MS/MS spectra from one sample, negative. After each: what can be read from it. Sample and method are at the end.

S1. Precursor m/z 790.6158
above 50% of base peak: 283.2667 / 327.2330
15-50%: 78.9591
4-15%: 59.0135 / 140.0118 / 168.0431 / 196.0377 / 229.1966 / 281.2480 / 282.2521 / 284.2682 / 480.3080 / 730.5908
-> Ion formula probably C43H86N2O8P-. What was isolated is the M+1 isotope of that ion. The spectrum may be mixed. tR 19.0 min. Collision energy 30.

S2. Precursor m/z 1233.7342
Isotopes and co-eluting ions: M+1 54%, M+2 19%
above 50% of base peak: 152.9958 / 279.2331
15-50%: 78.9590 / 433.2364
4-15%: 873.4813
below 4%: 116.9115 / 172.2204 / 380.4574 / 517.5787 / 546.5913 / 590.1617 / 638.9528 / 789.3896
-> C67H111O16P2-; most likely C67H112O16P2 as [M-H]-. No structure assigned. This scan alone may not settle the call. Confidence 0.77. tR 19.1 min. Collision energy 30.
Structure candidates for C67H112O16P2 [M-H]-, most likely first: CCC=CCC=CCC=CCC=CCC=CCC=CCCC(=O)OCC(O)COP(=O)(O)OCC(O)COP(=O)(O)OCC(COC(=O)CCCCCCCC=CCC=CCCCCC)OC(=O)CCCCCCCC=CCC=CCCCCC (0.13); other (0.87)

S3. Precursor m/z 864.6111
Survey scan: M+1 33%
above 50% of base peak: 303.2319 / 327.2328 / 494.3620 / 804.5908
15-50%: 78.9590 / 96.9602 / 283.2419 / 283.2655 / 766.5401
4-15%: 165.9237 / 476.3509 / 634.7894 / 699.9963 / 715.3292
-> Neutral losses: C2H4O2 to 804.5908. Assigned ions: 804.5908 C47H83NO7P-, 327.2328 C22H31O2-. A weak lead: PC O-40:6, C48H86NO7P, [M+HCOO]-. Confidence 0.68. tR 18.9 min. Collision energy 30.

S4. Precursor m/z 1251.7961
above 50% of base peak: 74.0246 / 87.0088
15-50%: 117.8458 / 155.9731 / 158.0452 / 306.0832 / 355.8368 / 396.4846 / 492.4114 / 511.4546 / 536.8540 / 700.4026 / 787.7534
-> No annotation. tR 18.8 min. Collision energy 30.

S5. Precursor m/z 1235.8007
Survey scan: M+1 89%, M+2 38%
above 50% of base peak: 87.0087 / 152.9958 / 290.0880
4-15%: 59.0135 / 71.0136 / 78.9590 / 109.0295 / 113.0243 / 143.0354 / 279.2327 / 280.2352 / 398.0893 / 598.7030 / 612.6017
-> Main product ions: 398.0893 C20H16NO8-, 290.0880 C11H16NO8-, 279.2327 C18H31O2-, 113.0243 C5H5O3-, 87.0087 C3H3O3-, 59.0135 C2H3O2-. Ion formula probably C63H115N2O21-. Confidence 0.71. tR 19.0 min. Collision energy 30.

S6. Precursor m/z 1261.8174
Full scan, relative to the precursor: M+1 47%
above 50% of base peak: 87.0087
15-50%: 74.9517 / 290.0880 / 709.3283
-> Fragments: 290.0880 C11H16NO8-, 87.0087 C3H3O3-. Tentatively GM3 d18:1/24:1, CCCCCCCCC=CCCCCCCCCCCCCCC(=O)NC(COC1OC(CO)C(OC2OC(CO)C(O)C(OC3(C(=O)O)CC(O)C(NC(C)=O)C(C(O)C(O)CO)O3)C2O)C(O)C1O)C(O)C=CCCCCCCCCCCCCC or a related isomer (C65H118N2O21, [M-H]-). Confidence 0.52. tR 18.9 min. Collision energy 30.
Structure candidates for C65H118N2O21 [M-H]-, most likely first: GM3 d18:1/24:1, CCCCCCCCC=CCCCCCCCCCCCCCC(=O)NC(COC1OC(CO)C(OC2OC(CO)C(O)C(OC3(C(=O)O)CC(O)C(NC(C)=O)C(C(O)C(O)CO)O3)C2O)C(O)C1O)C(O)C=CCCCCCCCCCCCCC (0.52); other (0.48)

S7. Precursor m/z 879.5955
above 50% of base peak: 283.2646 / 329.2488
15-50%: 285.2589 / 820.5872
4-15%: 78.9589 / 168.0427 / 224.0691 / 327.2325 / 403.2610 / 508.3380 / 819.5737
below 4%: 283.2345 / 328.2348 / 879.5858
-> Probably PC 40:6, C48H84NO8P, as [M+HCOO]-. What was isolated is the M+1 isotope of that ion. Confidence 0.83. tR 18.9 min. Collision energy 30.

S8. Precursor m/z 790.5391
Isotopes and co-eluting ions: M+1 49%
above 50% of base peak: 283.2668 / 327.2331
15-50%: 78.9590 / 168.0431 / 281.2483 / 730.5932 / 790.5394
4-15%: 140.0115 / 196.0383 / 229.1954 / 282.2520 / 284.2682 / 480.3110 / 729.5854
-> Composition C45H77NO8P-; not identified further. Confidence 0.97. tR 19.0 min. Collision energy 30.

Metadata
Instrument: Thermo Q Exactive Orbitrap
Preparation in this study: Heart tissue (15 mg) extracted with 90% isopropanol, dried, reconstituted in acetonitrile/isopropanol/water with Splash Lipidomix standards. C18 reversed-phase UHPLC, Q Exactive Orbitrap, data-dependent MS/MS, positive and negative mode in separate runs.
Sample: method: negative mode; run type: pooled QC; treatment: High Fat Diet; chromatography: Reversed phase; Imtakt Cadenza CD-C18 (150 x 2.1mm, 3um); sample source: Heart
Study: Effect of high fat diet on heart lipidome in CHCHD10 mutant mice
